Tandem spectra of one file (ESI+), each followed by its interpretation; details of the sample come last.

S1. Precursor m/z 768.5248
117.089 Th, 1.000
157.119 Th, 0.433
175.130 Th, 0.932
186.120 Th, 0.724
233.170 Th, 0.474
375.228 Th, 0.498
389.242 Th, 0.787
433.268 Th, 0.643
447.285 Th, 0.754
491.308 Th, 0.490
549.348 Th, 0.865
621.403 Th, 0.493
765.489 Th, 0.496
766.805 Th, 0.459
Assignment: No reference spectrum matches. No confident formula. It comes off at 9.2 min.

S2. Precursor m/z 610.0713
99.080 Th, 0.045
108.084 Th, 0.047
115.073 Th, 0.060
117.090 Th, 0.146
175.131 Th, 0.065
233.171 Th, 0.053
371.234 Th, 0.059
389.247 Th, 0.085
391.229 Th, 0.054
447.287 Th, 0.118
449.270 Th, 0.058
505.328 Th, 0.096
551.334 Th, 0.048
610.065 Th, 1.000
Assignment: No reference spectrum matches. No confident formula. It comes off at 9.4 min.

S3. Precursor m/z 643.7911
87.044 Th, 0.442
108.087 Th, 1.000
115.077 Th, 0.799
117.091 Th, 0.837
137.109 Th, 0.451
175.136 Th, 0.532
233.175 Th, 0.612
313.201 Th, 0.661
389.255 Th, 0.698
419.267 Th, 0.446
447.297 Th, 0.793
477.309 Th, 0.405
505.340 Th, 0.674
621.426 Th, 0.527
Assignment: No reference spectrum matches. No confident formula. Fragments with one fitting formula: 137.109 C8H13N2+, 87.044 C4H7O2+. It comes off at 10.2 min.

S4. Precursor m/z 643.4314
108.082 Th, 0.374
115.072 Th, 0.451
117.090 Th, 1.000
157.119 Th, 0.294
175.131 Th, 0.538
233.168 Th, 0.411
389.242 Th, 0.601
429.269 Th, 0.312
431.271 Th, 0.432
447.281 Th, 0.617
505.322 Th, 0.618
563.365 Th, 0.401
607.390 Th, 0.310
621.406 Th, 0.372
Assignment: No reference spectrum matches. No confident formula. Fragments with one fitting formula: 108.082 C7H10N+. It comes off at 10.2 min.

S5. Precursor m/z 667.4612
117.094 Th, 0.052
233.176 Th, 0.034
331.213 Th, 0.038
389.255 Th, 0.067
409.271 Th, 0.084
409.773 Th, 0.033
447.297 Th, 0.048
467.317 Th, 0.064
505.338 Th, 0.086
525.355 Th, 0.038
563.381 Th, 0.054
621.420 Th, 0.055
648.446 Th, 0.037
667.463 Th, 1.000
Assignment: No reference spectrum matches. No confident formula. Precursor loses C2H6O to 621.420. It comes off at 10.7 min.

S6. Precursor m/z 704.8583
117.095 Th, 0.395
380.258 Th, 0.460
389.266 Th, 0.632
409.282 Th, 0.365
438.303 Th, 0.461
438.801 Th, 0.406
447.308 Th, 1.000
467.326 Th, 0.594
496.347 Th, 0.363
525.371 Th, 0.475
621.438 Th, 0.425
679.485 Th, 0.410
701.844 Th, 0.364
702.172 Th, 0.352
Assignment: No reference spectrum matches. No confident formula. It comes off at 11.2 min.

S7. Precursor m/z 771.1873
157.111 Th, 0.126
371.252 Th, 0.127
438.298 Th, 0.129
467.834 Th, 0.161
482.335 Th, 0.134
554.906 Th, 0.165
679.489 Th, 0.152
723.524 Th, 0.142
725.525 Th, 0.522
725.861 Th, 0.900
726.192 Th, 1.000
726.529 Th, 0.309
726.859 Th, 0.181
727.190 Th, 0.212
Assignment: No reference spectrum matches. No confident formula. Precursor loses CO2 to 727.190. It comes off at 11.6 min.

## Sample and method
Species: Mus musculus
Instrument: maXis
Sample: time: day of treatment: d5; treatment stage: Treatment; method: C18 reverse phase, positive ESI LC-MS/MS; treatment: drinking water only (control); material: feces
MassIVE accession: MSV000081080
